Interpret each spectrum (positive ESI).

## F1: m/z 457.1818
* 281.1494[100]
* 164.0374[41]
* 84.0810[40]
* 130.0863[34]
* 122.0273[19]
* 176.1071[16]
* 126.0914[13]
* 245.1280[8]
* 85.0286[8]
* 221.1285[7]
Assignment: Neutral losses: C6H8O6 to 281.1494. By mass alone: 130.0863 C6H12NO2+, 126.0914 C7H12NO+, 85.0286 C4H5O2+, 84.0810 C5H10N+. Eluted at 79 s.

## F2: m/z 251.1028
* 105.0335[100] <C7H5O+>
* 233.0924[34] <C12H13N2O3+ (H2O lost)>
* 251.1033[31] <precursor>
* 122.0598[17] <C7H8NO+>
* 207.0766[13] <C10H11N2O3+ (C2H4O lost)>
* 129.0657[12] <C5H9N2O2+>
* 84.0442[11] <C4H6NO+>
* 205.0967[9] <C11H13N2O2+ (CH2O2 lost)>
* 132.0445[7] <C8H6NO+>
* 55.9349[6]
Assignment: [M+H]+ of C12H14N2O4; best candidate, uncertain: 5-amino-2-benzamido-5-oxopentanoic acid, NC(=O)CCC(NC(=O)c1ccccc1)C(=O)O. Likely class: Carboxylic acids and derivatives. Eluted at 80 s.
Candidates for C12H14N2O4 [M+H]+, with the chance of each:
  69% 5-amino-2-benzamido-5-oxopentanoic acid, NC(=O)CCC(NC(=O)c1ccccc1)C(=O)O
  31% something else

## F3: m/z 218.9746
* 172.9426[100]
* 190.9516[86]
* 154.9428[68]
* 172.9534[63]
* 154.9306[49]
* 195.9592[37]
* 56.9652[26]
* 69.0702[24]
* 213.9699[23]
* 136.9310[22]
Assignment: Likely inorganic or metal-containing ion. Eluted at 81 s.

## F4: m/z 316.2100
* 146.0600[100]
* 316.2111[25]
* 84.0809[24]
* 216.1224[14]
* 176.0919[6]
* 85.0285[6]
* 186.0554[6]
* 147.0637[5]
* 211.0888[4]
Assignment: By mass alone: 85.0285 C4H5O2+, 84.0809 C5H10N+. Eluted at 81 s.

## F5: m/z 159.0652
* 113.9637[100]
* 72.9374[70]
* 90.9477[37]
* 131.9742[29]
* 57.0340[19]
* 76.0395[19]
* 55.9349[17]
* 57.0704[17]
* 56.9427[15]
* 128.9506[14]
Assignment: Tentative composition C7H11O4+. The call may need more than this one scan. Much of the strong signal is not assigned to this ion. Eluted at 82 s.

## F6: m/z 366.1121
* 203.0813[100] <C11H11N2O2+>
* 130.0499[46] <C5H8NO3+>
* 157.0761[39] <C10H9N2+>
* 220.0425[30] <C11H10NO2S+>
* 174.0370[23] <C10H8NS+>
* 88.0393[18] <C3H6NO2+>
* 202.0318[11] <C11H8NOS+>
* 84.0446[11] <C4H6NO+>
* 204.0848[4]
* 158.0829[4]
Assignment: Tentative composition C16H20N3O5S+. Eluted at 82 s.
Candidates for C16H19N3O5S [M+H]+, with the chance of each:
  17% CC(=O)NC(CSC(c1c[nH]c2ccccc12)C(N)C(=O)O)C(=O)O (in silico)
  83% something else

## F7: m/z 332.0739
* 156.0419[100] <C8H7NNaO+>
* 199.0211[37] <C6H8NaO6+>
* 308.8994[13]
* 84.0808[10] <C5H10N+>
* 218.8689[10]
* 181.0107[9] <C6H6NaO5+>
* 258.8632[9]
* 141.0180[5] <C6H5O4+>
Assignment: [M+Na]+ of C14H15NO7; a weak lead is Indoxyl-beta-glucuronide, O=C(O)C1OC(Oc2c[nH]c3ccccc23)C(O)C(O)C1O or something close to it. Eluted at 84 s.
Candidates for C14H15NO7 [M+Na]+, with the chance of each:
  25% Indoxyl-beta-glucuronide, O=C(O)C1OC(Oc2c[nH]c3ccccc23)C(O)C(O)C1O
  12% O=C(OC1=CN=C2C=CC=CC12)C1OC(O)(CO)C(O)C1O
  63% something else

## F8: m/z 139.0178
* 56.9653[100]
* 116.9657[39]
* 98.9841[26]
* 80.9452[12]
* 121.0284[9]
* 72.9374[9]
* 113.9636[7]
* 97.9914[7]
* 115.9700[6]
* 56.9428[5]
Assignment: Likely inorganic or metal-containing ion. Eluted at 85 s.

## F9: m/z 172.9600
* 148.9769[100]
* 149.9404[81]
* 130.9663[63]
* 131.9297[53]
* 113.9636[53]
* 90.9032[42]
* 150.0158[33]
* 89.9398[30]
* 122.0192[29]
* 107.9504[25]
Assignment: Likely inorganic or metal-containing ion. Eluted at 85 s.

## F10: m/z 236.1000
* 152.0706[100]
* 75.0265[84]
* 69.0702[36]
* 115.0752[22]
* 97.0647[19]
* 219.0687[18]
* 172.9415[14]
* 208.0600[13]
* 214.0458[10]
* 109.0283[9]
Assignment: By mass alone: 152.0706 C8H10NO2+, 115.0752 C6H11O2+, 109.0283 C6H5O2+, 97.0647 C6H9O+, 69.0702 C5H9+. Eluted at 87 s.

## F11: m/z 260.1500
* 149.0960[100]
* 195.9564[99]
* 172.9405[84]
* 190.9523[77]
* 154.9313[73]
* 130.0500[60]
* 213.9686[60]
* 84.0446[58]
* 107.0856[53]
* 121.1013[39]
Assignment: Tentative composition C13H18N5O+. The call may need more than this one scan. Much of the strong signal is not assigned to this ion. Eluted at 87 s.

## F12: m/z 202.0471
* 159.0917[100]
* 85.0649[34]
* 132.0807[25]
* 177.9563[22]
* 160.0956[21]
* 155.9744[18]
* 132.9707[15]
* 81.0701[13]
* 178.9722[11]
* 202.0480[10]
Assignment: Ion formula C9H9NNaO3+; adduct and structure open. Another ion of the same compound would help confirm this. Much of the strong signal is not assigned to this ion. Eluted at 89 s.

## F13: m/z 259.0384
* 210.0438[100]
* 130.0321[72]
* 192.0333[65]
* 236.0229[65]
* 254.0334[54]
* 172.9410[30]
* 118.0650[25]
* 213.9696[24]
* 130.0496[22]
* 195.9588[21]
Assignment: By mass alone: 130.0496 C5H8NO3+, 118.0650 C8H8N+. Eluted at 89 s.

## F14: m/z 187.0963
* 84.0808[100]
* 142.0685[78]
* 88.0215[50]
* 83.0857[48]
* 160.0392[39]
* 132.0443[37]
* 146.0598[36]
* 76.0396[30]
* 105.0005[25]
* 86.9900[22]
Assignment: By mass alone: 84.0808 C5H10N+, 83.0857 C6H11+. Eluted at 90 s.

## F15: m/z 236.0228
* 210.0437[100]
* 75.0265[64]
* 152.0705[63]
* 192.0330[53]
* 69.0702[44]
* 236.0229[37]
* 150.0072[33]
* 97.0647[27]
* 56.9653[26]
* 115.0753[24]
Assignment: Neutral losses: CO2 to 192.0330. By mass alone: 97.0647 C6H9O+, 69.0702 C5H9+. Eluted at 91 s.

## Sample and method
Source: Mus musculus
Instrument: Q Exactive
Preparation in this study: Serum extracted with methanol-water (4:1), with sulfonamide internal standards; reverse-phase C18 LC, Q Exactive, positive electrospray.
Sample metadata: treatment: control (no sleep deprivation); material: serum; method: C18 reverse phase, positive mode, Q Exactive; strain: C57BL/6N; extract: methanol-water (4:1); health: healthy
Title: ONR Primary - plasma
